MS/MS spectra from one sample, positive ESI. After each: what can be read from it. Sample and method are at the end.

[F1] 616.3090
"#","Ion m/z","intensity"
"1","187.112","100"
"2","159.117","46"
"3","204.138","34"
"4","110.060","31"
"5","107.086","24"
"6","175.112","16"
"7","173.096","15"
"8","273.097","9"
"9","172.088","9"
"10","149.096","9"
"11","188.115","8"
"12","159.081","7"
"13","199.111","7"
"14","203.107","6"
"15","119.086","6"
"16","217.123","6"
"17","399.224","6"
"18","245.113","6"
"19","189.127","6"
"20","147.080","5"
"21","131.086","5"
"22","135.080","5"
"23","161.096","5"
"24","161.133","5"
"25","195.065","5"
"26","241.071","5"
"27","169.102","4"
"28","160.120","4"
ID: Low-mass fragments fit 159.117 C12H15+, 149.096 C10H13O+, 135.080 C9H11O+, 131.086 C10H11+, 119.086 C9H11+, 110.060 C6H8NO+, 107.086 C8H11+. No confident formula. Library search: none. Retention time: 194 s.

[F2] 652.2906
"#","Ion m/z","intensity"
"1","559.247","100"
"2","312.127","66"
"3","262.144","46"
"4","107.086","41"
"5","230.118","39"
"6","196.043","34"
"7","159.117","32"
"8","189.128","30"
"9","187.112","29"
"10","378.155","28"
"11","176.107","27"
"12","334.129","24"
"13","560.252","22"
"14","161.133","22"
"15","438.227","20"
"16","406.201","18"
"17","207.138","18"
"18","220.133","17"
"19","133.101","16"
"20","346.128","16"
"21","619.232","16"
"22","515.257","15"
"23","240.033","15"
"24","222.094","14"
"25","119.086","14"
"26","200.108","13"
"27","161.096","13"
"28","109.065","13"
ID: Low-mass fragments fit 161.133 C12H17+, 159.117 C12H15+, 133.101 C10H13+, 119.086 C9H11+, 109.065 C7H9O+, 107.086 C8H11+. No confident formula. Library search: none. Retention time: 194 s.

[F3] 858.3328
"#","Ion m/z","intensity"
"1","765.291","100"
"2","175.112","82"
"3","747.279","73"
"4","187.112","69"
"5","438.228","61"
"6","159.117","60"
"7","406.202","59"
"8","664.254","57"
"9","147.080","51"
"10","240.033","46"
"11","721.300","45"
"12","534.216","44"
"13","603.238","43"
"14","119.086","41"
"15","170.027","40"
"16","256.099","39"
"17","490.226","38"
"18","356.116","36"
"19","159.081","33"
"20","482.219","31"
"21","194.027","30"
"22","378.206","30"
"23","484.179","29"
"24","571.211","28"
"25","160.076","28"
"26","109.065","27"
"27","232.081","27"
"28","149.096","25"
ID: Low-mass fragments fit 159.117 C12H15+, 149.096 C10H13O+, 119.086 C9H11+, 109.065 C7H9O+. No confident formula. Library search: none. Retention time: 194 s.

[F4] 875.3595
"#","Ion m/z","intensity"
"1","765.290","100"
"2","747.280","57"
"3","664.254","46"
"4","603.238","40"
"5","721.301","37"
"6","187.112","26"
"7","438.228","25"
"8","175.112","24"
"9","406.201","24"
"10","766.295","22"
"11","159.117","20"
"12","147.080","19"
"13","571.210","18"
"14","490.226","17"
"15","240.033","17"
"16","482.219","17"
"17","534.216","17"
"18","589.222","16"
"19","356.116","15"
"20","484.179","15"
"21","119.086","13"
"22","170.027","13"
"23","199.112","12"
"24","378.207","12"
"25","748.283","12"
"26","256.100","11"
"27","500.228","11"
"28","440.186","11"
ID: Low-mass fragments fit 159.117 C12H15+, 119.086 C9H11+. No confident formula. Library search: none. Retention time: 194 s.

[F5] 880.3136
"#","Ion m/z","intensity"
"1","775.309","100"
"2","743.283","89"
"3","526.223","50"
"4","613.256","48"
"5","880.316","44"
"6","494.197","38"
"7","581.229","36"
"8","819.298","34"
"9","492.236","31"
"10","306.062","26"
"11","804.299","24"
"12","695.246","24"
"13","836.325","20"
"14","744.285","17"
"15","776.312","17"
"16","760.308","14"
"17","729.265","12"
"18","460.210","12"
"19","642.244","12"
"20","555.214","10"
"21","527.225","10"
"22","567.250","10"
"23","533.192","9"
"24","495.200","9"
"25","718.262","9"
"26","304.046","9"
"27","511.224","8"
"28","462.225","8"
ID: Neutral losses: CO2 to 836.325. No confident formula. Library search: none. Retention time: 195 s.

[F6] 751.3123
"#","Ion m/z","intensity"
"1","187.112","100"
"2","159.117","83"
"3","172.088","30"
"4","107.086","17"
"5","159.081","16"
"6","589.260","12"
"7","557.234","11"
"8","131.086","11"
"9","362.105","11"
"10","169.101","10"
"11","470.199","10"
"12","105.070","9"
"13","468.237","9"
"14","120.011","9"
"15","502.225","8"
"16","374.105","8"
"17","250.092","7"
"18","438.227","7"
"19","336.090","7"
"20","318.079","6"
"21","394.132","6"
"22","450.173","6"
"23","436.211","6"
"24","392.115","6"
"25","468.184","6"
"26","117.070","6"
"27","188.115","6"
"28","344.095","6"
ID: Neutral losses: C6H10O5 to 589.260. Low-mass fragments fit 169.101 C13H13+, 159.117 C12H15+, 131.086 C10H11+, 117.070 C9H9+, 107.086 C8H11+, 105.070 C8H9+. Ranked ion formulas (unconfirmed): C32H51N2O18+ (score 0.09, explains 96%). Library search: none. Retention time: 196 s.

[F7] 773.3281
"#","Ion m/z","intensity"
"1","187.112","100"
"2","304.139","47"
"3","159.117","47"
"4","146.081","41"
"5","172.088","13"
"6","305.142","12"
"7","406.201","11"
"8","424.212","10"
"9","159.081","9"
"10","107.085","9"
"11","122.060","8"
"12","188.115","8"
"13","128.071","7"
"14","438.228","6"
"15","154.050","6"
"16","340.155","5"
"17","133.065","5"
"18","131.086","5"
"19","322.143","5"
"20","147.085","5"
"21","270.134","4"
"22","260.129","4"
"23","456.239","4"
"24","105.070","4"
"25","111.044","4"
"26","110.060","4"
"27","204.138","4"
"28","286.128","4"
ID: Low-mass fragments fit 159.117 C12H15+, 154.050 C7H8NO3+, 146.081 C6H12NO3+, 128.071 C6H10NO2+, 122.060 C7H8NO+, 107.085 C8H11+. No confident formula. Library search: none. Retention time: 196 s.

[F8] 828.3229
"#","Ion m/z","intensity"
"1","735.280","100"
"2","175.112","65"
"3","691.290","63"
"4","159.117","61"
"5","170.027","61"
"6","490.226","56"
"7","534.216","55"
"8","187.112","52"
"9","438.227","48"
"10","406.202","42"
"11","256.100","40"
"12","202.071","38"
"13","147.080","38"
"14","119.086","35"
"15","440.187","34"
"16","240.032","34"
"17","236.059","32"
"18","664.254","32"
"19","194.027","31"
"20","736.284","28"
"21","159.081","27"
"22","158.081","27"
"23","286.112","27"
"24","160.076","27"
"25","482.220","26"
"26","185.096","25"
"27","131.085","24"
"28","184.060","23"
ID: Low-mass fragments fit 159.117 C12H15+, 158.081 C7H12NO3+, 131.085 C10H11+, 119.086 C9H11+. No confident formula. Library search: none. Retention time: 197 s.

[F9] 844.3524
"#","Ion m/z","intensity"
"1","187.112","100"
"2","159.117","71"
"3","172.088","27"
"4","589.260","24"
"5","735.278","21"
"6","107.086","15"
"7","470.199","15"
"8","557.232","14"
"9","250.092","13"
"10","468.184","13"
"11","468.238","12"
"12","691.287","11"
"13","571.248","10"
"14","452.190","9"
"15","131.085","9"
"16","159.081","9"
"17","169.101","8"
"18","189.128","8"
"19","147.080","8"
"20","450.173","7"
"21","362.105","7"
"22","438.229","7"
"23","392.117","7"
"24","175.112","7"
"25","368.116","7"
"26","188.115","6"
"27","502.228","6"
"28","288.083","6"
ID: Low-mass fragments fit 169.101 C13H13+, 159.117 C12H15+, 131.085 C10H11+, 107.086 C8H11+. No confident formula. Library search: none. Retention time: 198 s.

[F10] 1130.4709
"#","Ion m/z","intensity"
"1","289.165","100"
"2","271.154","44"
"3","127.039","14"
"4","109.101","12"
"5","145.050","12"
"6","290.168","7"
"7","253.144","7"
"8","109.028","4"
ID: Low-mass fragments fit 127.039 C6H7O3+, 109.101 C8H13+. No confident formula. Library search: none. Retention time: 199 s.

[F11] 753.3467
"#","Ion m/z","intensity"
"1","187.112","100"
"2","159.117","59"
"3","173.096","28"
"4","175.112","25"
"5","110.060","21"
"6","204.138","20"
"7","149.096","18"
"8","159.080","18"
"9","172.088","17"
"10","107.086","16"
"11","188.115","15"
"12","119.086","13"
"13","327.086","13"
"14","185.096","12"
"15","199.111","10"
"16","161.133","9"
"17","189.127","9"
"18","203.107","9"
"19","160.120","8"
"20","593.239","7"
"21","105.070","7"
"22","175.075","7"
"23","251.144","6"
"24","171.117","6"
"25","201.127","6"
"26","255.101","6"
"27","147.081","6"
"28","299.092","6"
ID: Low-mass fragments fit 171.117 C13H15+, 161.133 C12H17+, 159.117 C12H15+, 149.096 C10H13O+, 119.086 C9H11+, 110.060 C6H8NO+, 107.086 C8H11+, 105.070 C8H9+. No confident formula. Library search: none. Retention time: 199 s.

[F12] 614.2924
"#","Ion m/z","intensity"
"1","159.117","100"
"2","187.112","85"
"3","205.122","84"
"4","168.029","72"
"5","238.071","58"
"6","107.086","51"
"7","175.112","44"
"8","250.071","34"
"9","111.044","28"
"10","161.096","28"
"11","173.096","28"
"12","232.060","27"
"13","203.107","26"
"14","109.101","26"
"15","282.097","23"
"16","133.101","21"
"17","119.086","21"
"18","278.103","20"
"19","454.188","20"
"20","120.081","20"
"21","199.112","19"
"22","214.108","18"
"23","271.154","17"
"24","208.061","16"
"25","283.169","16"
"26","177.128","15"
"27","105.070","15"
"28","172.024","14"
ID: Low-mass fragments fit 159.117 C12H15+, 133.101 C10H13+, 120.081 C8H10N+, 119.086 C9H11+, 111.044 C6H7O2+, 109.101 C8H13+, 107.086 C8H11+, 105.070 C8H9+. Commonly read as 120.081 (phenylalanine immonium), though other structures fit. Ranked ion formulas (unconfirmed): C28H44N3O12+ (score 0.17, explains 100%). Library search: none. Retention time: 200 s.

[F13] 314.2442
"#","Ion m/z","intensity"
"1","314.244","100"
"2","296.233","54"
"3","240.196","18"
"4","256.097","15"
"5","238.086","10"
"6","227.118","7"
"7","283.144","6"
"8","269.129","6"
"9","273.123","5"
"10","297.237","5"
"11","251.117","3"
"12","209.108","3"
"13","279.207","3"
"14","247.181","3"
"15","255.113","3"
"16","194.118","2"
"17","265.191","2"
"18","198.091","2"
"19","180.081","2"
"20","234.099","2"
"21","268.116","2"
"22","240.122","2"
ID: Neutral losses: H2O to 296.233. Ranked ion formulas (unconfirmed): C16H32N3O3+ (score 0.60, explains 34%). If right, neutral C16H31N3O3, [M+H]+. If C16H32N3O3+: fragments: 296.233 C16H30N3O2+, 279.207 C16H27N2O2+, 265.191 C15H25N2O2+, 247.181 C15H23N2O+, 240.196 C14H26NO2+. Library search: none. Retention time: 200 s.

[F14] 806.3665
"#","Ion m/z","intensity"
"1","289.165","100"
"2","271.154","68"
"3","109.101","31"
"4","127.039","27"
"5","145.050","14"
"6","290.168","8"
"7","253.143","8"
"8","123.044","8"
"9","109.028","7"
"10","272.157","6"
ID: Best ion formula, uncertain: C38H53N7NaO11+. Another ion of the same compound would help confirm this. Estimated probability 0.53. Retention time: 201 s.
Peak formulas, by exact mass: 109.028 C6H5O2+; 109.101 C8H13+; 123.044 C7H7O2+; 127.039 C6H7O3+; 145.050 C6H9O4+

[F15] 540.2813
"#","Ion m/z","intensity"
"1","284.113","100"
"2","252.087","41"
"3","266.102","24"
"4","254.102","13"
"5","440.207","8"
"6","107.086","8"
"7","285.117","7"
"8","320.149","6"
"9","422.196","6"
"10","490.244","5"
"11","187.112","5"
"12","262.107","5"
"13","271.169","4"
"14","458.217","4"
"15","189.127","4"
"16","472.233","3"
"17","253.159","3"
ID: Ranked ion formulas (unconfirmed): C27H42NO10+ (score 0.62, explains 100%). If right, neutral C27H38O10, [M+NH4]+. If C27H42NO10+: main product ions: 490.244 C26H36NO8+, 440.207 C25H30NO6+, 422.196 C25H28NO5+, 320.149 C17H22NO5+, 284.113 C13H18NO6+, 266.102 C13H16NO5+, 262.107 C14H16NO4+, 254.102 C12H16NO5+, 252.087 C12H14NO5+, 187.112 C13H15O+, 107.086 C8H11+. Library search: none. Retention time: 201 s.

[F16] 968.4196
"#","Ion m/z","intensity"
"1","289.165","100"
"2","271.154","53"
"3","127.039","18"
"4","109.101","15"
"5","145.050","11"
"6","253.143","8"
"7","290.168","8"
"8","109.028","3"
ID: Low-mass fragments fit 127.039 C6H7O3+, 109.101 C8H13+. No confident formula. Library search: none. Retention time: 201 s.

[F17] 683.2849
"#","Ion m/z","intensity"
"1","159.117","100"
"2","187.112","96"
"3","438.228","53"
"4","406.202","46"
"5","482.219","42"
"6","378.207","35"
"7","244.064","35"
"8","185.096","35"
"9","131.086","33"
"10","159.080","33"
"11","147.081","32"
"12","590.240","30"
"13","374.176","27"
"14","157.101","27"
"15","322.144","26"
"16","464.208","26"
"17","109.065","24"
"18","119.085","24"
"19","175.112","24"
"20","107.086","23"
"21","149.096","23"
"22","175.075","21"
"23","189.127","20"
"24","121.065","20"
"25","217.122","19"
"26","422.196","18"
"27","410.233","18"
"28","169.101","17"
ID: Low-mass fragments fit 169.101 C13H13+, 159.117 C12H15+, 157.101 C12H13+, 131.086 C10H11+, 121.065 C8H9O+, 119.085 C9H11+, 109.065 C7H9O+, 107.086 C8H11+. No confident formula. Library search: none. Retention time: 202 s.

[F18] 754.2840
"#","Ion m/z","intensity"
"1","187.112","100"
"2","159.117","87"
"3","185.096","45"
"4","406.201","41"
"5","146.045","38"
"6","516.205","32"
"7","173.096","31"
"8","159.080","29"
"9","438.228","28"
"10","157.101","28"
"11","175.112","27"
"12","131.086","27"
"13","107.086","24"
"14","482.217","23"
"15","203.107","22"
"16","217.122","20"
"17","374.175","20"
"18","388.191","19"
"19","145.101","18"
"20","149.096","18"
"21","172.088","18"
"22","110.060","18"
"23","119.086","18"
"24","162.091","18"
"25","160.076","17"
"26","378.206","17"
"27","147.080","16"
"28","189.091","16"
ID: Low-mass fragments fit 159.117 C12H15+, 157.101 C12H13+, 149.096 C10H13O+, 145.101 C11H13+, 131.086 C10H11+, 119.086 C9H11+, 110.060 C6H8NO+, 107.086 C8H11+. Ranked ion formulas (unconfirmed): C42H44NO12+ (score 0.23, explains 100%). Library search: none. Retention time: 203 s.

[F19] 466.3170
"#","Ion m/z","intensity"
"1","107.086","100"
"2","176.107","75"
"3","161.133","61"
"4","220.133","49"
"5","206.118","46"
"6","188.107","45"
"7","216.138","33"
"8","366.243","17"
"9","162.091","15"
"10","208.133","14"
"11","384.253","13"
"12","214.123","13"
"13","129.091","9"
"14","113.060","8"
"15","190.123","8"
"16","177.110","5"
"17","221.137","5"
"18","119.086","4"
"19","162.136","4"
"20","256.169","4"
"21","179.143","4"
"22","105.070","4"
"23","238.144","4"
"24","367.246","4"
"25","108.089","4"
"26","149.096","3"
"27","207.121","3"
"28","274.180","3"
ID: Best ion formula, uncertain: C26H44NO6+. Estimated probability 0.57. Retention time: 203 s.
Peak formulas, by exact mass: 107.086 C8H11+; 113.060 C6H9O2+; 119.086 C9H11+; 129.091 C7H13O2+; 161.133 C12H17+; 162.091 C10H12NO+; 176.107 C11H14NO+; 188.107 C12H14NO+; 190.123 C12H16NO+; 206.118 C12H16NO2+; 208.133 C12H18NO2+; 214.123 C14H16NO+; 216.138 C14H18NO+; 220.133 C13H18NO2+; 366.243 C24H32NO2+; 384.253 C24H34NO3+ (C2H10O3 lost)

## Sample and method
Organism or sample type: Streptomyces sp.
Mass spectrometer: Q Exactive
Study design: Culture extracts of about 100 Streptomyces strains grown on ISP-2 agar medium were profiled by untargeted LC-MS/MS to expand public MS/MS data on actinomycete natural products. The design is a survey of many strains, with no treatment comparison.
Time: 14 days
Extract: methanol
Medium: ISP-2 agar
Method: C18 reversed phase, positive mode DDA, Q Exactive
Material: culture extract
Project: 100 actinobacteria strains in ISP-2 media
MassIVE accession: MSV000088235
